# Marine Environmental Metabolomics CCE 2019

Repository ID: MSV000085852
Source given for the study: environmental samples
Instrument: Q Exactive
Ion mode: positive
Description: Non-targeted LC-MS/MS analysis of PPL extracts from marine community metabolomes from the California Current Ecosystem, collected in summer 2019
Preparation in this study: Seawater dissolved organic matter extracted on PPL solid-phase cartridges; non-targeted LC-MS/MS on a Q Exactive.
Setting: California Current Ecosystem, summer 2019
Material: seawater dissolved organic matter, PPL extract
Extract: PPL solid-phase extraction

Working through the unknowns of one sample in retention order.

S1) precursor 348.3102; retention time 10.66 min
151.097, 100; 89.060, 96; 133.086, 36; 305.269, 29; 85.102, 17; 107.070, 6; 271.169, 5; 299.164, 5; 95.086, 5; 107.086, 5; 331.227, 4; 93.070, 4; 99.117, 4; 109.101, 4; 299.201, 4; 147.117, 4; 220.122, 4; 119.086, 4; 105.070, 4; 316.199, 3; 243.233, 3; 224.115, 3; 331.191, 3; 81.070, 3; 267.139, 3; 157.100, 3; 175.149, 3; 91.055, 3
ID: Best ion formula, uncertain: C19H42NO4+.
Possible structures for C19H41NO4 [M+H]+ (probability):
  2-[2-[2-(2-undecoxyethoxy)ethoxy]ethoxy]ethanamine, CCCCCCCCCCCOCCOCCOCCOCCN (0.14)
  none of these (0.86)
Peak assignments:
  305.269 C17H37O4+
  151.097 C6H15O4+
  107.086 C8H11+
  107.070 C4H11O3+
  95.086 C7H11+
  93.070 C7H9+
  85.102 C6H13+

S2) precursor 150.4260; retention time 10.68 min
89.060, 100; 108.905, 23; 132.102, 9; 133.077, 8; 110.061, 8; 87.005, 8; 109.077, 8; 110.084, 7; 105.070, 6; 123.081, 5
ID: No confident match or formula.

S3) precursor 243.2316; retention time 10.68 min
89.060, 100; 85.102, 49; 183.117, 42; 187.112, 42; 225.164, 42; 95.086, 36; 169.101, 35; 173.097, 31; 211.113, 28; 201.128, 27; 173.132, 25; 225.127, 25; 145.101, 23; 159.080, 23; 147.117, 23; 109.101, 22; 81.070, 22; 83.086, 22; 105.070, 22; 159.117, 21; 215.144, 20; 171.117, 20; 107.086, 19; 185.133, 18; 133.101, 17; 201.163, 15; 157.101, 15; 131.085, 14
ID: Ion C15H31O2+, likely [M+H]+ of C15H30O2; structure open.

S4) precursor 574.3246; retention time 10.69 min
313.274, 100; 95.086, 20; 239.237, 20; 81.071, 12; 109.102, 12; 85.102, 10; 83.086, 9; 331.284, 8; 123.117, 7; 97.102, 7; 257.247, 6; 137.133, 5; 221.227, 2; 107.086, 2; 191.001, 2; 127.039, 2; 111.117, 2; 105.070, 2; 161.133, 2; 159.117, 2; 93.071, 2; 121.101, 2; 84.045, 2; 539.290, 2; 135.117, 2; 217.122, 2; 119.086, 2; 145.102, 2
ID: A weak lead: SQMG 16:0, C25H48O11S, [M+NH4]+.
Peak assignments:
  331.284 C19H39O4+
  313.274 C19H37O3+
  257.247 C16H33O2+
  239.237 C16H31O+
  137.133 C10H17+
  123.117 C9H15+
  109.102 C8H13+
  97.102 C7H13+
  95.086 C7H11+
  85.102 C6H13+
  83.086 C6H11+
  81.071 C6H9+

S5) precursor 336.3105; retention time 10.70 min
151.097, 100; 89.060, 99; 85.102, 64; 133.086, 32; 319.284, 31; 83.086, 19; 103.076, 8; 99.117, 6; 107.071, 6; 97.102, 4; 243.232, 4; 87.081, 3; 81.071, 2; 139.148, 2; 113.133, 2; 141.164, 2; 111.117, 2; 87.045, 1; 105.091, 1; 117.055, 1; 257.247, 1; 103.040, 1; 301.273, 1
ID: Likely Triethylene Glycol Monododecyl Ether, CCCCCCCCCCCCOCCOCCOCCO or a close isomer (C18H38O4, [M+NH4]+). Likely class: Organooxygen compounds.
Possible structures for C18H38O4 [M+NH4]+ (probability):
  Triethylene Glycol Monododecyl Ether, CCCCCCCCCCCCOCCOCCOCCO (0.72)
  2-[2-[2-(10-methylundecoxy)ethoxy]ethoxy]ethanol, CC(C)CCCCCCCCCOCCOCCOCCO (0.06)
  2-[2-[2-(3-methylundecoxy)ethoxy]ethoxy]ethanol, CCCCCCCCC(C)CCOCCOCCOCCO (0.05)
  2-[2-[2-(9-methylundecoxy)ethoxy]ethoxy]ethanol, CCC(C)CCCCCCCCOCCOCCOCCO (0.04)
  2-[2-[2-(5-methylundecoxy)ethoxy]ethoxy]ethanol, CCCCCCC(C)CCCCOCCOCCOCCO (0.03)
  none of these (0.10)
Peak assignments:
  319.284 C18H39O4+
  243.232 C15H31O2+
  151.097 C6H15O4+
  107.071 C4H11O3+
  103.076 C5H11O2+
  99.117 C7H15+
  97.102 C7H13+
  85.102 C6H13+
  83.086 C6H11+

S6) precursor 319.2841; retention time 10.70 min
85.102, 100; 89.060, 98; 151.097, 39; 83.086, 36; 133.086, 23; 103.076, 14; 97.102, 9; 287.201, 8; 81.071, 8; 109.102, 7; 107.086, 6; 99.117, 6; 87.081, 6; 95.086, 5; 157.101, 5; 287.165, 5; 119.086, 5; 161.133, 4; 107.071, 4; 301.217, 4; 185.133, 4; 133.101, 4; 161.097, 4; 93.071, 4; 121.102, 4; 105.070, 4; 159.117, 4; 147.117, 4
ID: Likely Triethylene Glycol Monododecyl Ether, CCCCCCCCCCCCOCCOCCOCCO or a close isomer (C18H38O4, [M+H]+). Likely class: Organooxygen compounds.
Possible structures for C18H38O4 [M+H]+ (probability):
  Triethylene Glycol Monododecyl Ether, CCCCCCCCCCCCOCCOCCOCCO (0.76)
  none of these (0.24)
Peak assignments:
  161.133 C12H17+
  151.097 C6H15O4+
  133.101 C10H13+
  119.086 C9H11+
  109.102 C8H13+
  107.086 C8H11+
  107.071 C4H11O3+
  103.076 C5H11O2+
  99.117 C7H15+
  97.102 C7H13+
  95.086 C7H11+
  87.081 C5H11O+
  85.102 C6H13+
  83.086 C6H11+
  81.071 C6H9+

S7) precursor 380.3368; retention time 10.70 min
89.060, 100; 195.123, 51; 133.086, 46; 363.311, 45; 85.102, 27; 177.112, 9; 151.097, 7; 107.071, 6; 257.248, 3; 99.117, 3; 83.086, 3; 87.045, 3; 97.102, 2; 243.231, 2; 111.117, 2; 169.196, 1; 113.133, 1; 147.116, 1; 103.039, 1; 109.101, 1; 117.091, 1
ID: Likely 3,6,9,12-Tetraoxatetracosan-1-ol, CCCCCCCCCCCCOCCOCCOCCOCCO or a close isomer (C20H42O5, [M+NH4]+). Likely class: Organooxygen compounds.
Possible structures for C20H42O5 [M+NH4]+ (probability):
  3,6,9,12-Tetraoxatetracosan-1-ol, CCCCCCCCCCCCOCCOCCOCCOCCO (0.83)
  2-[2-[2-[2-(3-methylundecoxy)ethoxy]ethoxy]ethoxy]ethanol, CCCCCCCCC(C)CCOCCOCCOCCOCCO (0.06)
  none of these (0.11)
Peak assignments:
  363.311 C20H43O5+
  195.123 C8H19O5+
  151.097 C6H15O4+
  107.071 C4H11O3+
  85.102 C6H13+

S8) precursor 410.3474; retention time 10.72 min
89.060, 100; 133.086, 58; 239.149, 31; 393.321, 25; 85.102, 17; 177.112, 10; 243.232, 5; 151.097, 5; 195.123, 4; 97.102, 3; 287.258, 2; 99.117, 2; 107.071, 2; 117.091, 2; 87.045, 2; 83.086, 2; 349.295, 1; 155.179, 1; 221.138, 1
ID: Tentatively 2-[2-[2-[2-(2-undecoxyethoxy)ethoxy]ethoxy]ethoxy]ethanol, CCCCCCCCCCCOCCOCCOCCOCCOCCO or a related isomer (C21H44O6, [M+NH4]+). Likely class: Organooxygen compounds.
Possible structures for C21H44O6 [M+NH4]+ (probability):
  2-[2-[2-[2-(2-undecoxyethoxy)ethoxy]ethoxy]ethoxy]ethanol, CCCCCCCCCCCOCCOCCOCCOCCOCCO (0.66)
  CC(C)CCCCCCCCOCCOCCOCCOCCOCCO (0.05)
  none of these (0.29)
Peak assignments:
  393.321 C21H45O6+
  239.149 C10H23O6+
  151.097 C6H15O4+
  85.102 C6H13+

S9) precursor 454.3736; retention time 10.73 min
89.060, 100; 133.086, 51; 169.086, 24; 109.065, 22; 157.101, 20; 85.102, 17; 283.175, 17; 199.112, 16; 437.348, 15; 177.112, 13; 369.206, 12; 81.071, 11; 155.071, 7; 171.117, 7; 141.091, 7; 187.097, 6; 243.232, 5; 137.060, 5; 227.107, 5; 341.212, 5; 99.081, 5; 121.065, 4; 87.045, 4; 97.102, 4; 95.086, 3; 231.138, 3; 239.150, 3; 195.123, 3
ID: Tentatively CCCCCCCCCCCOCCOCCOCCOCCOCCOCCO or a related isomer (C23H48O7, [M+NH4]+).
Possible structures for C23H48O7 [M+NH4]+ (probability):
  CCCCCCCCCCCOCCOCCOCCOCCOCCOCCO (0.60)
  none of these (0.40)
Peak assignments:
  437.348 C23H49O7+
  283.175 C12H27O7+
  243.232 C15H31O2+
  187.097 C9H15O4+
  177.112 C8H17O4+
  171.117 C13H15+
  169.086 C9H13O3+
  157.101 C12H13+
  155.071 C8H11O3+
  141.091 C8H13O2+
  137.060 C8H9O2+
  133.086 C6H13O3+
  121.065 C8H9O+
  109.065 C7H9O+
  99.081 C6H11O+
  89.060 C4H9O2+
  87.045 C4H7O2+
  85.102 C6H13+
  81.071 C6H9+

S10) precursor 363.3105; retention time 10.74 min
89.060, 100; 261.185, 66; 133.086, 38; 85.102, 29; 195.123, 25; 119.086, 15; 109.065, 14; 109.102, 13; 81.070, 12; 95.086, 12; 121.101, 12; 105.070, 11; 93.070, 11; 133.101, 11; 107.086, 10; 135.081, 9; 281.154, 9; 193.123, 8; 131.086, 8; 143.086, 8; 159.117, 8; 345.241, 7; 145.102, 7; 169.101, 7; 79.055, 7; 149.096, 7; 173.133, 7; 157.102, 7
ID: Tentatively 3,6,9,12-Tetraoxatetracosan-1-ol, CCCCCCCCCCCCOCCOCCOCCOCCO or a related isomer (C20H42O5, [M+H]+). Likely class: Organooxygen compounds.
Possible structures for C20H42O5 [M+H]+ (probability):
  3,6,9,12-Tetraoxatetracosan-1-ol, CCCCCCCCCCCCOCCOCCOCCOCCO (0.27)
  none of these (0.73)
Peak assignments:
  195.123 C8H19O5+
  173.133 C13H17+
  159.117 C12H15+
  149.096 C10H13O+
  145.102 C11H13+
  135.081 C9H11O+
  133.101 C10H13+
  131.086 C10H11+
  121.101 C9H13+
  119.086 C9H11+
  109.102 C8H13+
  109.065 C7H9O+
  107.086 C8H11+
  105.070 C8H9+
  95.086 C7H11+
  93.070 C7H9+
  85.102 C6H13+
  81.070 C6H9+
  79.055 C6H7+

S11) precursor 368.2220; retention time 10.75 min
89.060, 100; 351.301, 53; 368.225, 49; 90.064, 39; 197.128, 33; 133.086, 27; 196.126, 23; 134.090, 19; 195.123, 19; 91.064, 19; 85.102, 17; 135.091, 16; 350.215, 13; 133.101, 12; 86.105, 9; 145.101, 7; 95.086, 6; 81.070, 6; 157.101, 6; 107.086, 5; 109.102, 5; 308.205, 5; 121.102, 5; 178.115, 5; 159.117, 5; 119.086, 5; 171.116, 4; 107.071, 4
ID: Composition C23H30NO3+; not identified further. A better scan would help confirm this.

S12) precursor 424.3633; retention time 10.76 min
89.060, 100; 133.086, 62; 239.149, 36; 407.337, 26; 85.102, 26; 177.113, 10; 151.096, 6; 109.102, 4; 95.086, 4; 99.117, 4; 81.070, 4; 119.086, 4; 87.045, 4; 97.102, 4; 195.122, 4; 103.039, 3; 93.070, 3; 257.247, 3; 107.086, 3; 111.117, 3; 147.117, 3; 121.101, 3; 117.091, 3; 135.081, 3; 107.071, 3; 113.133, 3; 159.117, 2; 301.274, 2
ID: Likely Laureth-5, CCCCCCCCCCCCOCCOCCOCCOCCOCCO or a close isomer (C22H46O6, [M+NH4]+).
Possible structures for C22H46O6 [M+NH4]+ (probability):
  Laureth-5, CCCCCCCCCCCCOCCOCCOCCOCCOCCO (0.80)
  none of these (0.20)
Peak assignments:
  407.337 C22H47O6+
  239.149 C10H23O6+
  151.096 C6H15O4+
  119.086 C9H11+
  109.102 C8H13+
  99.117 C7H15+
  95.086 C7H11+
  85.102 C6H13+
  81.070 C6H9+

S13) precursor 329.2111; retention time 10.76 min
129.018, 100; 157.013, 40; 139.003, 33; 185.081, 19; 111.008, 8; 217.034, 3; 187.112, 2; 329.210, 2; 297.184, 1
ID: Composition C21H29O3+; not identified further. A better scan would help confirm this. Some main peaks are unassigned, so the spectrum may be mixed.

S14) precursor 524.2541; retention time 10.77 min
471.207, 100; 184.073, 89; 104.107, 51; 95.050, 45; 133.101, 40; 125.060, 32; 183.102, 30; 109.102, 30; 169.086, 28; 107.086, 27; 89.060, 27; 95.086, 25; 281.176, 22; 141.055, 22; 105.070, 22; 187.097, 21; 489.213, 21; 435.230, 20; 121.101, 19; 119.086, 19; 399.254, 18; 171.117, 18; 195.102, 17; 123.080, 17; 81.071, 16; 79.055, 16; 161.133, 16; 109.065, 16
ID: By mass alone: 171.117 C13H15+, 161.133 C12H17+, 141.055 C7H9O3+, 133.101 C10H13+, 125.060 C7H9O2+, 121.101 C9H13+, 119.086 C9H11+, 109.102 C8H13+, 109.065 C7H9O+, 107.086 C8H11+, 105.070 C8H9+, 104.107 C5H14NO+, 95.086 C7H11+, 95.050 C6H7O+, 89.060 C4H9O2+, 81.071 C6H9+, 79.055 C6H7+. Candidate ion formulas, none certain: C32H34N3O4+ (score 0.21, explains 96%).

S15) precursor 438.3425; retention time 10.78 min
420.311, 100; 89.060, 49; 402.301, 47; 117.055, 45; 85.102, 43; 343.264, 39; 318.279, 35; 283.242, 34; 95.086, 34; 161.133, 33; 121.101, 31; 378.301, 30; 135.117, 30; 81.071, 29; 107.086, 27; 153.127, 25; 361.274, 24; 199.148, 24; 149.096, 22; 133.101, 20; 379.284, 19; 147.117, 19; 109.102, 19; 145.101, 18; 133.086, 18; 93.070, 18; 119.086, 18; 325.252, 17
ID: Best ion formula, uncertain: C22H48NO7+. A better scan would help confirm this.
Peak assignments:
  318.279 C21H36NO+
  199.148 C15H19+
  161.133 C12H17+
  153.127 C10H17O+
  149.096 C10H13O+
  147.117 C11H15+
  145.101 C11H13+
  135.117 C10H15+
  133.101 C10H13+
  133.086 C6H13O3+
  121.101 C9H13+
  119.086 C9H11+
  117.055 C5H9O3+
  109.102 C8H13+
  107.086 C8H11+
  95.086 C7H11+
  93.070 C7H9+
  89.060 C4H9O2+
  85.102 C6H13+
  81.071 C6H9+

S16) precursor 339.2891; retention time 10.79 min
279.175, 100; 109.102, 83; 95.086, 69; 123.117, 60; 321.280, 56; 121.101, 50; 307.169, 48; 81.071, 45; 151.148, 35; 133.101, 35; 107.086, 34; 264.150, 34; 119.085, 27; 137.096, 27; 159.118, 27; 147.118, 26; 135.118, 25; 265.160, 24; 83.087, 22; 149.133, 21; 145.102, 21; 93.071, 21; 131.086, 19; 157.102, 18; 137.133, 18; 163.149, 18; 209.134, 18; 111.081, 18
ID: Composition C21H39O3+; not identified further.
Peak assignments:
  321.280 C21H37O2+
  163.149 C12H19+
  159.118 C12H15+
  157.102 C12H13+
  151.148 C11H19+
  149.133 C11H17+
  147.118 C11H15+
  145.102 C11H13+
  137.133 C10H17+
  137.096 C9H13O+
  135.118 C10H15+
  133.101 C10H13+
  131.086 C10H11+
  123.117 C9H15+
  121.101 C9H13+
  119.085 C9H11+
  111.081 C7H11O+
  109.102 C8H13+
  107.086 C8H11+
  95.086 C7H11+
  93.071 C7H9+
  83.087 C6H11+
  81.071 C6H9+

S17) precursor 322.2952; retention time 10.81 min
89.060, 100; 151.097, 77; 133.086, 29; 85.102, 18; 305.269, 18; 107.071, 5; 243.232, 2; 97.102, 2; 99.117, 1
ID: Tentatively 2-[2-(2-undecoxyethoxy)ethoxy]ethanol, CCCCCCCCCCCOCCOCCOCCO or a related isomer (C17H36O4, [M+NH4]+). Likely class: Organooxygen compounds.
Possible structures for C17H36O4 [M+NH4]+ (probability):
  2-[2-(2-undecoxyethoxy)ethoxy]ethanol, CCCCCCCCCCCOCCOCCOCCO (0.69)
  2-[2-[2-(9-methyldecoxy)ethoxy]ethoxy]ethanol, CC(C)CCCCCCCCOCCOCCOCCO (0.07)
  none of these (0.24)
Peak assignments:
  305.269 C17H37O4+
  151.097 C6H15O4+
  107.071 C4H11O3+
  85.102 C6H13+

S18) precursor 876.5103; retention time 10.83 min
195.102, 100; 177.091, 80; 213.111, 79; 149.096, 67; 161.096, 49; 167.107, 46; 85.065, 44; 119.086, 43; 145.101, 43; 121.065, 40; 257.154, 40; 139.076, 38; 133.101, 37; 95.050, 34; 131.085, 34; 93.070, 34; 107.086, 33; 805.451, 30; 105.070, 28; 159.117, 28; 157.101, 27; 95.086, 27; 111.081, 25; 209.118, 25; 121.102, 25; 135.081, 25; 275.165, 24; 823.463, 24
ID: Tentatively CC1=CC(C)CC2(C)CCC(O2)C23CCC(C)(CC(O2)C2OC(C)(CC2=O)C2OC4(CCCC(O4)C(C)C(=O)OC4CC(C5(O)OCCC(C)C5O)OC4C=C1)CCC2O)O3 or a related isomer (C47H70O14, [M+NH4]+).
Peak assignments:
  823.463 C47H67O12+
  275.165 C17H23O3+
  257.154 C17H21O2+
  209.118 C12H17O3+
  195.102 C11H15O3+
  177.091 C11H13O2+
  167.107 C10H15O2+
  161.096 C11H13O+
  159.117 C12H15+
  157.101 C12H13+
  149.096 C10H13O+
  145.101 C11H13+
  139.076 C8H11O2+
  135.081 C9H11O+
  133.101 C10H13+
  131.085 C10H11+
  121.102 C9H13+
  121.065 C8H9O+
  119.086 C9H11+
  111.081 C7H11O+
  107.086 C8H11+
  105.070 C8H9+
  95.086 C7H11+
  95.050 C6H7O+
  93.070 C7H9+
  85.065 C5H9O+

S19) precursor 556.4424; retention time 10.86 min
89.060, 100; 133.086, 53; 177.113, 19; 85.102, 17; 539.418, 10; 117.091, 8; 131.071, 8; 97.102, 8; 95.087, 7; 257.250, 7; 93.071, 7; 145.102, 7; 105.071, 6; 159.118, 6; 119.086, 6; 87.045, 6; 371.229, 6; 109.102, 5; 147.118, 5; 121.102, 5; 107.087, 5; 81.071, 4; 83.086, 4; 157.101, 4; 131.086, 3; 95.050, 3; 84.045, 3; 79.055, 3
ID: Tentatively Octaethylene glycol monododecyl ether, CCCCCCCCCCCCOCCOCCOCCOCCOCCOCCOCCOCCO or a related isomer (C28H58O9, [M+NH4]+). Likely class: Organooxygen compounds.
Possible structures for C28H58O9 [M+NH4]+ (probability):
  Octaethylene glycol monododecyl ether, CCCCCCCCCCCCOCCOCCOCCOCCOCCOCCOCCOCCO (0.34)
  none of these (0.66)
Peak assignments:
  539.418 C28H59O9+
  371.229 C16H35O9+
  177.113 C8H17O4+
  159.118 C12H15+
  147.118 C11H15+
  145.102 C11H13+
  133.086 C6H13O3+
  131.071 C6H11O3+
  121.102 C9H13+
  119.086 C9H11+
  117.091 C6H13O2+
  109.102 C8H13+
  107.087 C8H11+
  105.071 C8H9+
  97.102 C7H13+
  95.087 C7H11+
  93.071 C7H9+
  89.060 C4H9O2+
  87.045 C4H7O2+
  85.102 C6H13+
  81.071 C6H9+
